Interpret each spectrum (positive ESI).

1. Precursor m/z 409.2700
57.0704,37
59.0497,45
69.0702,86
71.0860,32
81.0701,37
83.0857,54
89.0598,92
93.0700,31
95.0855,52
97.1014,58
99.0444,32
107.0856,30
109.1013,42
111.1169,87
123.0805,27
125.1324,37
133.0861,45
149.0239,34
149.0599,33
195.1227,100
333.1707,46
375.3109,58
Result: Small ions: 125.1324 C9H17+, 111.1169 C8H15+, 109.1013 C8H13+, 107.0856 C8H11+, 97.1014 C7H13+, 95.0855 C7H11+, 93.0700 C7H9+, 89.0598 C4H9O2+, 83.0857 C6H11+, 81.0701 C6H9+, 71.0860 C5H11+, 69.0702 C5H9+, 59.0497 C3H7O+, 57.0704 C4H9+. Tentative formulas, best first: C22H37N2O5+, score 0.20. Elutes at 3.4 min.

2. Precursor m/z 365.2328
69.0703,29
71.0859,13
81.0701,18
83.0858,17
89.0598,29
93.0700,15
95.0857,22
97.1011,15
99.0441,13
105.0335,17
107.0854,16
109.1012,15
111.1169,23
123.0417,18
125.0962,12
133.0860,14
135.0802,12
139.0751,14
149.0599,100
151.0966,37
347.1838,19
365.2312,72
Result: Ion formula C21H33O5+; adduct and structure open. A better scan would help confirm this. Estimated probability 0.96. Elutes at 3.4 min.
Assigned peaks: 69.0703 C5H9+ | 71.0859 C5H11+ | 81.0701 C6H9+ | 83.0858 C6H11+ | 93.0700 C7H9+ | 95.0857 C7H11+ | 97.1011 C7H13+ | 99.0441 C5H7O2+ | 105.0335 C7H5O+ | 107.0854 C8H11+ | 109.1012 C8H13+ | 111.1169 C8H15+ | 125.0962 C8H13O+ | 135.0802 C9H11O+ | 139.0751 C8H11O2+ | 149.0599 C9H9O2+ | 151.0966 C6H15O4+ | 365.2312 C21H33O5+ (precursor)

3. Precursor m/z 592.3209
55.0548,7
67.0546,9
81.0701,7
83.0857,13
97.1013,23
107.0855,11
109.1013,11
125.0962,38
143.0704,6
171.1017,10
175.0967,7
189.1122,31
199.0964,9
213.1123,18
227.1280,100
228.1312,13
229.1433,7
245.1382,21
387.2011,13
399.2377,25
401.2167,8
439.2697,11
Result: Small ions: 109.1013 C8H13+, 107.0855 C8H11+, 97.1013 C7H13+, 83.0857 C6H11+, 81.0701 C6H9+, 67.0546 C5H7+, 55.0548 C4H7+. Elutes at 3.4 min.

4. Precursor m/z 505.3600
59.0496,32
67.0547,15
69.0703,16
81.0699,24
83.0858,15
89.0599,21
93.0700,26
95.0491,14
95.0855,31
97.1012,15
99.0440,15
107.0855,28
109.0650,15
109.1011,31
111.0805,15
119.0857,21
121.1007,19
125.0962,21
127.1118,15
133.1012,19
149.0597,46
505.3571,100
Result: Small ions: 133.1012 C10H13+, 119.0857 C9H11+, 109.1011 C8H13+, 107.0855 C8H11+, 97.1012 C7H13+, 95.0855 C7H11+, 93.0700 C7H9+, 89.0599 C4H9O2+, 83.0858 C6H11+, 81.0699 C6H9+, 69.0703 C5H9+, 67.0547 C5H7+, 59.0496 C3H7O+. Elutes at 3.7 min.

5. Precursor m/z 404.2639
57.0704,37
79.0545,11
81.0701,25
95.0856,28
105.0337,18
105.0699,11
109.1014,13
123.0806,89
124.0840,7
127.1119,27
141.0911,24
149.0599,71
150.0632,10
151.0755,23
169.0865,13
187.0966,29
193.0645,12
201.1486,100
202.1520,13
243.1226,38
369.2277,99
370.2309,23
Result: C20H38NO7+; most likely C20H34O7 as [M+NH4]+. No structure assigned. Estimated probability 0.80. Elutes at 3.8 min.
Assigned peaks: 57.0704 C4H9+ | 79.0545 C6H7+ | 81.0701 C6H9+ | 95.0856 C7H11+ | 105.0337 C7H5O+ | 105.0699 C8H9+ | 109.1014 C8H13+ | 123.0806 C8H11O+ | 127.1119 C8H15O+ | 141.0911 C8H13O2+ | 149.0599 C9H9O2+ | 151.0755 C9H11O2+ | 169.0865 C9H13O3+ | 187.0966 C9H15O4+ | 193.0645 C14H9O+ | 201.1486 C11H21O3+ | 243.1226 C12H19O5+ loss of C8H19NO2 | 369.2277 C20H33O6+ loss of H2O + NH3

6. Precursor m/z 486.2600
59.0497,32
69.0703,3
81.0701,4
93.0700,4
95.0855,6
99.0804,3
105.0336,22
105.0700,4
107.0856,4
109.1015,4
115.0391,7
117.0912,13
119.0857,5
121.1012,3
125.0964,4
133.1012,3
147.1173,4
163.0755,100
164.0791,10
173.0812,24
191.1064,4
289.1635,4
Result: Small ions: 119.0857 C9H11+, 115.0391 C5H7O3+, 95.0855 C7H11+, 59.0497 C3H7O+. Tentative formulas, best first: C24H41NO7P+, score 0.24. Elutes at 3.8 min.

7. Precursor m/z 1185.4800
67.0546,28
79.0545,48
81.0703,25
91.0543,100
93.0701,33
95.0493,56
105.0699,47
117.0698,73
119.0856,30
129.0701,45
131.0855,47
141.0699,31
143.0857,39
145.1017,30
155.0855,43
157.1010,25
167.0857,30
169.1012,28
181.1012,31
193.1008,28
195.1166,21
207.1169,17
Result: Small ions: 169.1012 C13H13+, 157.1010 C12H13+, 155.0855 C12H11+, 145.1017 C11H13+, 143.0857 C11H11+, 141.0699 C11H9+, 131.0855 C10H11+, 129.0701 C10H9+, 119.0856 C9H11+, 117.0698 C9H9+, 105.0699 C8H9+, 93.0701 C7H9+, 91.0543 C7H7+, 81.0703 C6H9+, 79.0545 C6H7+, 67.0546 C5H7+. Elutes at 3.9 min.

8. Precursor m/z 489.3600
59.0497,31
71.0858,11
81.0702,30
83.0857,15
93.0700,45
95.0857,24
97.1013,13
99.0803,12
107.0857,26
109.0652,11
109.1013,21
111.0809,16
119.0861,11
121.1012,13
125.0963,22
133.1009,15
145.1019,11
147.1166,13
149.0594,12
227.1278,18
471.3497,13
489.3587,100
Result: Ion formula C30H49O5+; adduct and structure open. A better scan would help confirm this. Estimated probability 0.91. Elutes at 3.9 min.
Assigned peaks: 59.0497 C3H7O+ | 71.0858 C5H11+ | 81.0702 C6H9+ | 83.0857 C6H11+ | 93.0700 C7H9+ | 95.0857 C7H11+ | 97.1013 C7H13+ | 99.0803 C6H11O+ | 107.0857 C8H11+ | 109.0652 C7H9O+ | 109.1013 C8H13+ | 111.0809 C7H11O+ | 119.0861 C9H11+ | 121.1012 C9H13+ | 125.0963 C8H13O+ | 133.1009 C10H13+ | 145.1019 C11H13+ | 147.1166 C11H15+ | 149.0594 C9H9O2+ | 227.1278 C12H19O4+ | 471.3497 C30H47O4+ loss of H2O | 489.3587 C30H49O5+ (precursor)

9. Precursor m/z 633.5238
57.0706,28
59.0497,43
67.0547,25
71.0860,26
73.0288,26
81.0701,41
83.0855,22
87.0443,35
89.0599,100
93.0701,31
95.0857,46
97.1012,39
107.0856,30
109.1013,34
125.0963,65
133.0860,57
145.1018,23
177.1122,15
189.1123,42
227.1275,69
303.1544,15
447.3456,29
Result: Small ions: 145.1018 C11H13+, 109.1013 C8H13+, 107.0856 C8H11+, 97.1012 C7H13+, 95.0857 C7H11+, 93.0701 C7H9+, 89.0599 C4H9O2+, 87.0443 C4H7O2+, 83.0855 C6H11+, 81.0701 C6H9+, 73.0288 C3H5O2+, 71.0860 C5H11+, 67.0547 C5H7+, 59.0497 C3H7O+, 57.0706 C4H9+. Elutes at 4.0 min.

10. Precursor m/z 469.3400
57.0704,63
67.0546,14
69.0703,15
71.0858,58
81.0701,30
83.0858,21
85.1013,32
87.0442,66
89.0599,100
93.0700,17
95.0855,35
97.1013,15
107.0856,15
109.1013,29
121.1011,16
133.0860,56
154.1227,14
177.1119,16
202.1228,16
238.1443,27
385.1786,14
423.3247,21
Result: Small ions: 121.1011 C9H13+, 109.1013 C8H13+, 107.0856 C8H11+, 97.1013 C7H13+, 95.0855 C7H11+, 93.0700 C7H9+, 89.0599 C4H9O2+, 87.0442 C4H7O2+, 85.1013 C6H13+, 83.0858 C6H11+, 81.0701 C6H9+, 71.0858 C5H11+, 69.0703 C5H9+, 67.0546 C5H7+, 57.0704 C4H9+. Elutes at 4.9 min.

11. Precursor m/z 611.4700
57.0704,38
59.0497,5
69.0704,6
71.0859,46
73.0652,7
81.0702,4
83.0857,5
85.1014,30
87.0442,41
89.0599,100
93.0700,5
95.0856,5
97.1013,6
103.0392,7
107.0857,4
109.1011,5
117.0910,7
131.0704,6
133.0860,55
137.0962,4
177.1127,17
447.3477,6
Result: [M+H]+ of C32H66O10; a weak lead is CCCCCCCCCCCCCCOCCOCCOCCOCCOCCOCCOCCOCCOCCO or something close to it. Estimated probability 0.54. Elutes at 4.9 min.
Assigned peaks: 57.0704 C4H9+ | 59.0497 C3H7O+ | 69.0704 C5H9+ | 71.0859 C5H11+ | 73.0652 C4H9O+ | 81.0702 C6H9+ | 83.0857 C6H11+ | 85.1014 C6H13+ | 87.0442 C4H7O2+ | 89.0599 C4H9O2+ | 93.0700 C7H9+ | 95.0856 C7H11+ | 97.1013 C7H13+ | 103.0392 C4H7O3+ | 109.1011 C8H13+ | 117.0910 C6H13O2+ | 131.0704 C6H11O3+ | 133.0860 C6H13O3+ | 177.1127 C8H17O4+
Chance of each structure for C32H66O10 [M+H]+: CCCCCCCCCCCCCCOCCOCCOCCOCCOCCOCCOCCOCCOCCO, p=54% | none of these, p=46%

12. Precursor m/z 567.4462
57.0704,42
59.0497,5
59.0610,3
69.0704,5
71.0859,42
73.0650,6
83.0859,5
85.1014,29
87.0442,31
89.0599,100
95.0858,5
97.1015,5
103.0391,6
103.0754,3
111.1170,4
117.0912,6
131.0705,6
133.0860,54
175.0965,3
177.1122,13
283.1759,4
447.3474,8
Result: [M+H]+ of C30H62O9; a weak lead is CCCCCCCCCCCCCCOCCOCCOCCOCCOCCOCCOCCOCCO or something close to it. Likely class: Organooxygen compounds. Estimated probability 0.50. Elutes at 4.9 min.
Assigned peaks: 57.0704 C4H9+ | 59.0497 C3H7O+ | 69.0704 C5H9+ | 71.0859 C5H11+ | 73.0650 C4H9O+ | 83.0859 C6H11+ | 85.1014 C6H13+ | 87.0442 C4H7O2+ | 89.0599 C4H9O2+ | 95.0858 C7H11+ | 97.1015 C7H13+ | 103.0391 C4H7O3+ | 111.1170 C8H15+ | 117.0912 C6H13O2+ | 131.0705 C6H11O3+ | 133.0860 C6H13O3+ | 177.1122 C8H17O4+
Chance of each structure for C30H62O9 [M+H]+: CCCCCCCCCCCCCCOCCOCCOCCOCCOCCOCCOCCOCCO, p=50% | none of these, p=50%

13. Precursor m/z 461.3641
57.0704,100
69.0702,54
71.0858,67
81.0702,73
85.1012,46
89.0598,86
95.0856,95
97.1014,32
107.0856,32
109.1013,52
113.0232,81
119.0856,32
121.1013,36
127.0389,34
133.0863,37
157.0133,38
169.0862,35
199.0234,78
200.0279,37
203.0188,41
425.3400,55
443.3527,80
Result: Ion formula probably C29H49O4+. A better scan would help confirm this. Estimated probability 0.83. Elutes at 5.1 min.
Assigned peaks: 57.0704 C4H9+ | 69.0702 C5H9+ | 71.0858 C5H11+ | 81.0702 C6H9+ | 85.1012 C6H13+ | 95.0856 C7H11+ | 97.1014 C7H13+ | 107.0856 C8H11+ | 109.1013 C8H13+ | 113.0232 C5H5O3+ | 119.0856 C9H11+ | 121.1013 C9H13+ | 127.0389 C6H7O3+ | 169.0862 C9H13O3+ | 425.3400 C29H45O2+ loss of 2 H2O | 443.3527 C29H47O3+ loss of H2O

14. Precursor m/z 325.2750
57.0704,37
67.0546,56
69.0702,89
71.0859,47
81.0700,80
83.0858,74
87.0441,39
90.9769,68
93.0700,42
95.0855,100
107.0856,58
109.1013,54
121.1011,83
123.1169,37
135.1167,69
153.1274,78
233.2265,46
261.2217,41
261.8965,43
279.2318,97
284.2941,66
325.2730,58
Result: C20H37O3+; most likely C20H36O3 as [M+H]+. No structure assigned. Estimated probability 0.92. Elutes at 5.2 min.
Assigned peaks: 57.0704 C4H9+ | 67.0546 C5H7+ | 69.0702 C5H9+ | 71.0859 C5H11+ | 81.0700 C6H9+ | 83.0858 C6H11+ | 87.0441 C4H7O2+ | 93.0700 C7H9+ | 95.0855 C7H11+ | 107.0856 C8H11+ | 109.1013 C8H13+ | 121.1011 C9H13+ | 123.1169 C9H15+ | 135.1167 C10H15+ loss of C10H22O3 | 153.1274 C10H17O+ loss of C10H20O2 | 233.2265 C17H29+ loss of C3H8O3 | 261.2217 C18H29O+ loss of C2H8O2 | 279.2318 C18H31O2+ loss of C2H6O | 325.2730 C20H37O3+ (precursor)

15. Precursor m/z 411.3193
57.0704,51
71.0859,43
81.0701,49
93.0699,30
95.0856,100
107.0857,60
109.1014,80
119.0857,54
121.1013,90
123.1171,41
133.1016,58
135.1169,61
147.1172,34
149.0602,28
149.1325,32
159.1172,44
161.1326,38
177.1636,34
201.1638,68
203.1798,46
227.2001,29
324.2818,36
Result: Small ions: 161.1326 C12H17+, 159.1172 C12H15+, 149.1325 C11H17+, 147.1172 C11H15+, 135.1169 C10H15+, 133.1016 C10H13+, 123.1171 C9H15+, 121.1013 C9H13+, 119.0857 C9H11+, 109.1014 C8H13+, 107.0857 C8H11+, 95.0856 C7H11+, 93.0699 C7H9+, 81.0701 C6H9+, 71.0859 C5H11+, 57.0704 C4H9+. Tentative formulas, best first: C23H43N2O4+, score 0.14. Elutes at 5.3 min.

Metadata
Source: Homo sapiens
Acquired on: Q Exactive
Study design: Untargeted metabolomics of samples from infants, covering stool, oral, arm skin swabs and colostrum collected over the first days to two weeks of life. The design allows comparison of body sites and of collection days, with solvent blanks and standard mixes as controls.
Run details: material: oral cavity swab; method: C18 reverse phase, positive ESI, Q Exactive; extract: ethanol-water (9:1)
Tags: SEED, untargeted metabolomics, fecal
MassIVE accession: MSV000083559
